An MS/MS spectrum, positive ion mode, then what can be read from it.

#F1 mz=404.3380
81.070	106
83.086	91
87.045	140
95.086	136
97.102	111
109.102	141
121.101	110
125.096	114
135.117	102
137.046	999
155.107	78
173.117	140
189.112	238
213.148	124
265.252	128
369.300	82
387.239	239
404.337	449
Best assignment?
By mass alone: 137.046 C5H5N4O+, 109.102 C8H13+, 97.102 C7H13+, 95.086 C7H11+, 87.045 C4H7O2+, 83.086 C6H11+, 81.070 C6H9+. No formula scored well. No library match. tR 240 s.

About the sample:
Study organism: Homo sapiens
Acquired on: Q Exactive
Preparation in this study: Soil swab extracts analysed by LC-MS/MS on a Q Exactive; injection blanks and an extraction blank included.
Sample metadata: time: 18 days since placement; setting: pine forest; health: post rupture; treatment: corpse decomposition; material: soil beneath corpse left hip
Title: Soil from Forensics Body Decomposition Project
